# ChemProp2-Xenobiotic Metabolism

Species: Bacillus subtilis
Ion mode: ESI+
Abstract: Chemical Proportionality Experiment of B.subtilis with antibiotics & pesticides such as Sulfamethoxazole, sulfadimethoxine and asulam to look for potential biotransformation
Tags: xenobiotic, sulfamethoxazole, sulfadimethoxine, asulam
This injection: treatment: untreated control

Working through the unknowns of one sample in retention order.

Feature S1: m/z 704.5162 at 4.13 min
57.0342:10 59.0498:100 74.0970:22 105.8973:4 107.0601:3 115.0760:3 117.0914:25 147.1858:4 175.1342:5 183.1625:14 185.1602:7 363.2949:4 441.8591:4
Tentative composition C34H74NO13+.
Peak assignments: 57.0342 = C3H5O+ | 59.0498 = C3H7O+ | 117.0914 = C6H13O2+

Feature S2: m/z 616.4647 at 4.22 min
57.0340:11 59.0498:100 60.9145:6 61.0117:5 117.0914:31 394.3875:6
Likely PPG (10), CC(O)COC(C)COC(C)COC(C)COC(C)COC(C)COC(C)COC(C)COC(C)COC(C)CO (C30H62O11, [M+NH4]+).
Candidates for C30H62O11 [M+NH4]+, with the chance of each: PPG (10), CC(O)COC(C)COC(C)COC(C)COC(C)COC(C)COC(C)COC(C)COC(C)COC(C)CO: 0.79 | CC(O)COC(C)COC(C)COC(C)COC(C)COCC(C)OCC(C)OCC(C)OCC(C)OCC(C)O: 0.06 | not listed: 0.15
Peak assignments: 57.0340 = C3H5O+ | 59.0498 = C3H7O+ | 117.0914 = C6H13O2+

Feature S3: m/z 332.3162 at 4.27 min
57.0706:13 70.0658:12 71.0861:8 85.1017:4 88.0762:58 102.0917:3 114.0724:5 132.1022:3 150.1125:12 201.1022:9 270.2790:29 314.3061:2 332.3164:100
C19H42NO3+; most likely C19H41NO3 as [M+H]+. No structure assigned. Class: Organonitrogen compounds.
Candidates for C19H41NO3 [M+H]+, with the chance of each: CCCCCCCCCCCCCN(CCO)CCOCCO (in silico): 0.20 | not listed: 0.80
Peak assignments: 57.0706 = C4H9+ | 70.0658 = C4H8N+ | 71.0861 = C5H11+ | 85.1017 = C6H13+ | 88.0762 = C4H10NO+ | 102.0917 = C5H12NO+ | 132.1022 = C6H14NO2+ | 150.1125 = C6H16NO3+ loss of C13H26 | 270.2790 = C17H36NO+ loss of C2H6O2 | 314.3061 = C19H40NO2+ loss of H2O | 332.3164 = C19H42NO3+ (precursor)

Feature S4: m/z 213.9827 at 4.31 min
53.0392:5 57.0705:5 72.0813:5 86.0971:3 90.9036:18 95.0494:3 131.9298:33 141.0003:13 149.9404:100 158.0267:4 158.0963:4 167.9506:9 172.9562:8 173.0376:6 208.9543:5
Reads as inorganic or metal-containing ion. A better scan would help confirm this.

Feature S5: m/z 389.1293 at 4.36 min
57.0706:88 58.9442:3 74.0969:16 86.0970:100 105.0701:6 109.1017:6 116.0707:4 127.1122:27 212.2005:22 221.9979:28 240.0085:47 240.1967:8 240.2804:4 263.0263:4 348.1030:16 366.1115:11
Small ions: 127.1122 C8H15O+, 109.1017 C8H13+, 105.0701 C8H9+, 86.0970 C5H12N+, 74.0969 C4H12N+.

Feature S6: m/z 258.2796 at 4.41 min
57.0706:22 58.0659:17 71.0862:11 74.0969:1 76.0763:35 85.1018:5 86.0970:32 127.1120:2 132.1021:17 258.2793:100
C16H36NO+; most likely C16H35NO as [M+H]+. No structure assigned.
Peak assignments: 57.0706 = C4H9+ | 58.0659 = C3H8N+ | 71.0862 = C5H11+ loss of C11H25NO | 76.0763 = C3H10NO+ loss of C13H26 | 85.1018 = C6H13+ loss of C10H23NO | 86.0970 = C5H12N+ loss of C11H24O | 127.1120 = C8H15O+ loss of C8H21N | 258.2793 = C16H36NO+ (precursor)

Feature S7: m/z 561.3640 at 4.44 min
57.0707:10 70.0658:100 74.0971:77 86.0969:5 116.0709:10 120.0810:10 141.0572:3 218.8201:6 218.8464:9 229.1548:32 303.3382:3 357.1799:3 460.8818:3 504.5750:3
Small ions: 120.0810 C8H10N+, 116.0709 C5H10NO2+.

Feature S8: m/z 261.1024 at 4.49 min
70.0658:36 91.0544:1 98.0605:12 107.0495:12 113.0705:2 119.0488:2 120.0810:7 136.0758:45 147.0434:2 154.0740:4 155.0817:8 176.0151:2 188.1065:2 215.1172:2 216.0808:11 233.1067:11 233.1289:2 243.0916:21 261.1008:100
Losses from the precursor: H2O to 243.0916, CO to 233.1067, CH3NO to 216.0808. Small ions: 155.0817 C7H11N2O2+, 136.0758 C8H10NO+, 120.0810 C8H10N+, 107.0495 C7H7O+, 98.0605 C5H8NO+.

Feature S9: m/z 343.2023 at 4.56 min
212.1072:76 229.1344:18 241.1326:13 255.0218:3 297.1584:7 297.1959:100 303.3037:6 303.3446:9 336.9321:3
Tentative composition C20H27N2O3+.
Peak assignments: 212.1072 = C14H14NO+ loss of C6H13NO2 | 229.1344 = C14H17N2O+ loss of C6H10O2 | 297.1959 = C19H25N2O+ loss of CH2O2

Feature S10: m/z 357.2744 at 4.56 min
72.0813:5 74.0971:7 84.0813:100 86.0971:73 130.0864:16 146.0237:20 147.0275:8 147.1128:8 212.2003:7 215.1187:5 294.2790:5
Small ions: 147.1128 C6H15N2O2+, 130.0864 C6H12NO2+, 84.0813 C5H10N+, 72.0813 C4H10N+.

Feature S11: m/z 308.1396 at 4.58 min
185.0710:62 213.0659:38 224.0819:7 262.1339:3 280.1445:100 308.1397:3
[M+H-H2O]+ of C18H19N3O3; probably CC(C)CC(NC(=O)c1cc2c(cn1)[nH]c1ccccc12)C(=O)O or a near isomer.
Candidates for C18H19N3O3 [M+H-H2O]+, with the chance of each: CC(C)CC(NC(=O)c1cc2c(cn1)[nH]c1ccccc12)C(=O)O: 0.72 | CCC(C)C(NC(=O)c1cc2c(cn1)[nH]c1ccccc12)C(=O)O: 0.05 | not listed: 0.23
Peak assignments: 185.0710 = C11H9N2O+ loss of C7H9NO | 213.0659 = C12H9N2O2+ loss of C6H9N | 224.0819 = C13H10N3O+ loss of C5H8O | 280.1445 = C17H18N3O+ loss of CO | 308.1397 = C18H18N3O2+ (precursor)

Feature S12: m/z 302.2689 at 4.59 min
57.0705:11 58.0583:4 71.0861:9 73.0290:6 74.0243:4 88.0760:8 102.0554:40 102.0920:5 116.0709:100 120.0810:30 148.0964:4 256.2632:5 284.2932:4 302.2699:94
[M+H]+ of C17H35NO3; probably CCCCCCCCCCCCCNC(C(=O)O)C(C)O or a near isomer.
Candidates for C17H35NO3 [M+H]+, with the chance of each: CCCCCCCCCCCCCNC(C(=O)O)C(C)O: 0.80 | 3-hydroxy-2-(tetradecylamino)propanoic acid, CCCCCCCCCCCCCCNC(CO)C(=O)O: 0.06 | not listed: 0.14
Peak assignments: 57.0705 = C4H9+ | 71.0861 = C5H11+ | 73.0290 = C3H5O2+ | 74.0243 = C2H4NO2+ | 88.0760 = C4H10NO+ | 102.0554 = C4H8NO2+ | 102.0920 = C5H12NO+ | 116.0709 = C5H10NO2+ loss of C12H26O | 120.0810 = C8H10N+ loss of C9H26O3 | 148.0964 = C6H14NO3+ loss of C11H22 | 256.2632 = C16H34NO+ loss of CH2O2 | 302.2699 = C17H36NO3+ (precursor)

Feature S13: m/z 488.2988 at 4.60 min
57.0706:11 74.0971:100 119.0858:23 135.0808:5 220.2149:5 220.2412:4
Tentative composition C21H47NO9P+. Another ion of the same compound would help confirm this.
Peak assignments: 57.0706 = C4H9+ | 119.0858 = C9H11+ | 135.0808 = C9H11O+

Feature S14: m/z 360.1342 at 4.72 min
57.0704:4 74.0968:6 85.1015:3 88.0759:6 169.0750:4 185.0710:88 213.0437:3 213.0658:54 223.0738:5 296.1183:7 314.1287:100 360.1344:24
Likely O=C(NC(Cc1ccccc1)C(=O)O)c1nccc2c1[nH]c1ccccc12 (C21H17N3O3, [M+H]+).
Candidates for C21H17N3O3 [M+H]+, with the chance of each: O=C(NC(Cc1ccccc1)C(=O)O)c1nccc2c1[nH]c1ccccc12: 0.74 | not listed: 0.26
Peak assignments: 185.0710 = C11H9N2O+ loss of C10H9NO2 | 213.0658 = C12H9N2O2+ loss of C9H9NO | 296.1183 = C20H14N3+ loss of CH2O2 + H2O | 314.1287 = C20H16N3O+ loss of CH2O2 | 360.1344 = C21H18N3O3+ (precursor)

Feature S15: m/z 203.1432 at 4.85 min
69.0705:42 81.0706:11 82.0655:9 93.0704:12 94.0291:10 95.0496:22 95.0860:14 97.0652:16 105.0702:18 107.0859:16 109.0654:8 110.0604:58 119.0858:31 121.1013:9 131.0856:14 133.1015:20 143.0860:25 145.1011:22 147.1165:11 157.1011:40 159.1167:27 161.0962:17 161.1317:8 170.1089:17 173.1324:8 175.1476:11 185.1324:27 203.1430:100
Ion formula C14H19O+; adduct and structure open.
Peak assignments: 69.0705 = C5H9+ loss of C9H10O | 81.0706 = C6H9+ loss of C8H10O | 93.0704 = C7H9+ loss of C7H10O | 95.0496 = C6H7O+ loss of C8H12 | 95.0860 = C7H11+ loss of C7H8O | 97.0652 = C6H9O+ loss of C8H10 | 105.0702 = C8H9+ loss of C6H10O | 107.0859 = C8H11+ loss of C6H8O | 109.0654 = C7H9O+ loss of C7H10 | 119.0858 = C9H11+ loss of C5H8O | 121.1013 = C9H13+ loss of C5H6O | 131.0856 = C10H11+ loss of C4H8O | 133.1015 = C10H13+ loss of C4H6O | 143.0860 = C11H11+ loss of C3H8O | 145.1011 = C11H13+ loss of C3H6O | 147.1165 = C11H15+ loss of C3H4O | 157.1011 = C12H13+ loss of C2H6O | 159.1167 = C12H15+ loss of C2H4O | 161.0962 = C11H13O+ loss of C3H6 | 170.1089 = C13H14+• | 173.1324 = C13H17+ loss of CH2O | 175.1476 = C13H19+ loss of CO | 185.1324 = C14H17+ loss of H2O | 203.1430 = C14H19O+ (precursor)
